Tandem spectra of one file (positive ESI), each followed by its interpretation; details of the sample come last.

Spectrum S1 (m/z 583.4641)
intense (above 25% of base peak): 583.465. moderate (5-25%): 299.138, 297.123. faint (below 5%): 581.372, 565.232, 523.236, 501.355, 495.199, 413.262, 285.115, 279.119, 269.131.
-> Tentative formulas, best first: C33H63N2O6+, score 0.18. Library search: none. It comes off at 250 s.

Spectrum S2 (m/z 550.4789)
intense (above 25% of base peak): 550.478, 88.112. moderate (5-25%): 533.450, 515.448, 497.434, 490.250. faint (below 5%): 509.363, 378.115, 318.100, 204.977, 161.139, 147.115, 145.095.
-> Neutral losses: H2O + NH3 to 515.448. Low-mass fragments fit 161.139 C6H17N4O+, 88.112 C5H14N+. No confident formula. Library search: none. It comes off at 254 s.

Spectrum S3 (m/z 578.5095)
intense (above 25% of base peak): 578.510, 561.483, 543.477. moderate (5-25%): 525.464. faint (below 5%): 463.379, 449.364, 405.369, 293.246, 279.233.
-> Neutral losses: NH3 to 561.483, H2O + NH3 to 543.477. Tentative formulas, best first: C34H69NNaO4+, score 0.25. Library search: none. It comes off at 254 s.

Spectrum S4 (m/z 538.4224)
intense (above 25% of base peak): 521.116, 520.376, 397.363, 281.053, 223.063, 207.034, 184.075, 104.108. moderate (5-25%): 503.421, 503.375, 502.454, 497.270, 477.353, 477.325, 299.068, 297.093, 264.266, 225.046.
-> Best ion formula, uncertain: C28H61NO6P+. It comes off at 262 s.

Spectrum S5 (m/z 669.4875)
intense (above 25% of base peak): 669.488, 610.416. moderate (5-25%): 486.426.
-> Neutral losses: C3H9N to 610.416. No confident formula. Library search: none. It comes off at 266 s.

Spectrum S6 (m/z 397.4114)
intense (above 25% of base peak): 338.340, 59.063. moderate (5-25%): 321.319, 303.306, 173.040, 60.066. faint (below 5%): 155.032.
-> Ion C25H53N2O+, likely [M]+ of C25H53N2O; structure open. It comes off at 272 s.

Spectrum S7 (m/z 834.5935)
intense (above 25% of base peak): 834.587 [C44H84NO13+ (precursor)], 816.572, 774.512 [C41H74O13+•], 492.475 [C32H62NO2+]. moderate (5-25%): 816.611, 654.529 [C38H72NO7+ (C6H12O6 lost)], 510.486 [C32H64NO3+], 474.467 [C32H60NO+], 264.267 [C18H34N+], 236.237 [C16H30N+]. faint (below 5%): 775.495, 715.496, 672.547, 649.520, 309.282, 282.269, 184.071.
-> Ion formula C44H84NO13+; adduct and structure open. Class: Sphingolipids. Estimated probability 0.99. It comes off at 309 s.

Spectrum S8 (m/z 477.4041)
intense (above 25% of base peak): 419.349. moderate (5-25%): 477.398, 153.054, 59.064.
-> Tentative formulas, best first: C29H53N2O3+, score 0.26. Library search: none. It comes off at 312 s.

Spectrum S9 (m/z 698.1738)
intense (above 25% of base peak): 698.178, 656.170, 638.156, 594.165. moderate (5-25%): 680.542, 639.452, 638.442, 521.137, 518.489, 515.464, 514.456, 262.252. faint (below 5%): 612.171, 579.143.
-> Neutral losses: C2H2O to 656.170, C2H4O2 to 638.156. Tentative formulas, best first: C26H36NO21+, score 0.14. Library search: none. It comes off at 334 s.

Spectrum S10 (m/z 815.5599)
intense (above 25% of base peak): 815.564 [C49H75N4O6+ (precursor)]. moderate (5-25%): 219.175 [C15H23O+]. faint (below 5%): 798.548 [C49H72N3O6+ (NH3 lost)], 755.460, 728.553, 696.413, 519.267, 297.016, 233.190 [C16H25O+], 185.077, 184.073.
-> Best ion formula, uncertain: C49H75N4O6+. Estimated probability 0.59. It comes off at 339 s.

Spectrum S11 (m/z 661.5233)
intense (above 25% of base peak): 661.523 [C36H74N2O6P+ (precursor)], 520.507 [C34H66NO2+ (C2H8NO4P lost)], 502.499 [C34H64NO+ (C2H10NO5P lost)]. moderate (5-25%): 643.519 [C36H72N2O5P+ (H2O lost)], 280.265 [C18H34NO+], 264.270 [C18H34N+].
-> Probably PE-Cer 34:1;O2, C36H73N2O6P, as [M+H]+. Estimated probability 0.73. It comes off at 353 s.

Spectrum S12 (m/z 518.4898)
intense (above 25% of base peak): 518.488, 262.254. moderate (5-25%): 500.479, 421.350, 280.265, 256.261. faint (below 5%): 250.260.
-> Tentative formulas, best first: C34H64NO2+, score 0.93. If C34H64NO2+: fragment formulas: 280.265 C18H34NO+, 262.254 C18H32N+. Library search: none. It comes off at 381 s.

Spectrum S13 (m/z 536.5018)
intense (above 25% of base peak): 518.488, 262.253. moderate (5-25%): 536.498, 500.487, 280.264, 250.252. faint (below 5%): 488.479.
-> Ion formula C34H66NO3+; adduct and structure open. It comes off at 381 s.

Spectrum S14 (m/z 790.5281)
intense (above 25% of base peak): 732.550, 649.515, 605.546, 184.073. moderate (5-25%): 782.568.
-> Best ion formula, uncertain: C45H77NO8P+. It comes off at 383 s.

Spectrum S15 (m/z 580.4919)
intense (above 25% of base peak): 580.490 [C35H66NO5+ (precursor)], 563.463 [C35H63O5+ (NH3 lost)], 517.456. moderate (5-25%): 545.452, 293.175 [C17H25O4+], 275.165 [C17H23O3+], 257.153 [C17H21O2+], 247.169 [C16H23O2+], 229.158 [C16H21O+], 149.095 [C10H13O+]. faint (below 5%): 430.362, 339.300, 311.188, 285.230, 201.163 [C15H21+], 191.109.
-> Ion C35H66NO5+, likely [M+NH4]+ of C35H62O5; structure open. A better scan would help confirm this. Estimated probability 0.76. It comes off at 404 s.

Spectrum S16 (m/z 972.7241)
intense (above 25% of base peak): 972.728 [C54H102NO13+ (precursor)], 954.717, 630.615 [C42H80NO2+]. moderate (5-25%): 792.666 [C48H90NO7+ (C6H12O6 lost)], 648.625 [C42H82NO3+], 612.605, 264.269 [C18H34N+].
-> Ion formula C54H102NO13+; adduct and structure open. Class: Sphingolipids. Estimated probability 1.00. It comes off at 460 s.

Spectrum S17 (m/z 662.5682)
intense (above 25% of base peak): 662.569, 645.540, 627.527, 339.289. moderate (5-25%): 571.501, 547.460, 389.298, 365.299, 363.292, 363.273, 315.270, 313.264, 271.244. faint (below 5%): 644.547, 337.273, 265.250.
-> Ion formula C41H76NO5+; adduct and structure open. It comes off at 474 s.

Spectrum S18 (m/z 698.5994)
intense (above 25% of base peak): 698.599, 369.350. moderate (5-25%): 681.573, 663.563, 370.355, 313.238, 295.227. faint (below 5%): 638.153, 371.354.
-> Neutral losses: H2O + NH3 to 663.563. Tentative formulas, best first: C40H80N3O6+, score 0.39. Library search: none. It comes off at 499 s.

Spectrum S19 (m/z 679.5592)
intense (above 25% of base peak): 369.351 [C27H45+]. moderate (5-25%): 619.176, 579.467, 311.224 [C18H31O4+], 293.211 [C18H29O3+], 233.219. faint (below 5%): 679.555, 368.169, 259.239, 257.226, 243.215, 175.152, 147.115.
-> Best ion formula, uncertain: C45H75O4+. Class: Steroids and steroid derivatives. A better scan would help confirm this. Estimated probability 0.68. It comes off at 522 s.

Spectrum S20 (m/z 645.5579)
intense (above 25% of base peak): 645.558 [C45H73O2+ (precursor)]. moderate (5-25%): 369.352 [C27H45+]. faint (below 5%): 627.540, 491.376, 489.447 [C36H57+ (C9H16O2 lost)], 461.413 [C34H53+ (C11H20O2 lost)], 439.270, 379.339 [C28H43+], 367.332, 365.313, 345.156, 279.237, 277.179, 259.245, 257.220, 247.244 [C18H31+], 161.126, 147.114.
-> Probably CE 18:4, C45H72O2, as [M+H]+. Estimated probability 0.80. It comes off at 524 s.

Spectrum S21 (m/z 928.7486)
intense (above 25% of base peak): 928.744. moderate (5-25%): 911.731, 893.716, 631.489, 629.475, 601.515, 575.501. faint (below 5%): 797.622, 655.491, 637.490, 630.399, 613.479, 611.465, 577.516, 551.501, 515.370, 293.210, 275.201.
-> Neutral losses: NH3 to 911.731, H2O + NH3 to 893.716. No confident formula. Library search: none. It comes off at 533 s.

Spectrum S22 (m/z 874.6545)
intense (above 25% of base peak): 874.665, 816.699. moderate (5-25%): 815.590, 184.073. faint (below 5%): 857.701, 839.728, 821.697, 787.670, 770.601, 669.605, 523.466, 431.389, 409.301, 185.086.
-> Best ion formula, uncertain: C52H93NO7P+. It comes off at 537 s.

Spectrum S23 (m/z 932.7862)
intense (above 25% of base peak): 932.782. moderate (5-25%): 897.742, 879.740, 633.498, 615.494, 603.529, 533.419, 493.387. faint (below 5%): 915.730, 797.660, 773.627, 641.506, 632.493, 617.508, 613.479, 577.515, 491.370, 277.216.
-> No confident formula. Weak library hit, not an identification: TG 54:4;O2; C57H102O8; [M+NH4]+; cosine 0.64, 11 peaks. It comes off at 538 s.

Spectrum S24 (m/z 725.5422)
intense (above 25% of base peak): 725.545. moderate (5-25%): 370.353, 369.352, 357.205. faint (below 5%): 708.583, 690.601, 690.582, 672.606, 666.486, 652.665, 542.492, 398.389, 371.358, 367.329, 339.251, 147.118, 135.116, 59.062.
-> Best ion formula, uncertain: C47H74NaO4+. Another ion of the same compound would help confirm this. It comes off at 543 s.

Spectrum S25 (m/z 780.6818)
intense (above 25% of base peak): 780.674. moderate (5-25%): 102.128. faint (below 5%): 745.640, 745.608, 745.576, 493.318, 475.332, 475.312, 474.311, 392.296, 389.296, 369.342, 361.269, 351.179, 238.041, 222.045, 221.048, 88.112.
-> Low-mass fragments fit 102.128 C6H16N+, 88.112 C5H14N+. No confident formula. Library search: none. It comes off at 546 s.

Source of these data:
Species: Homo sapiens
Study design: Lipidomics of retinal exudates in Coats disease, comparing subretinal fluid and cyst/blood-derived material with plasma from patients and a control. Pooled plasma, lipid standards and experiment pools serve as quality and reference samples.
Clinical group: Coats disease
Study: Metabolomics Workbench ST000669 - GNPS - Characterization of Retinal Exudates in Coats Disease - lipid profile
Keywords: Metabolomics Workbench, ST000669, MS analysis
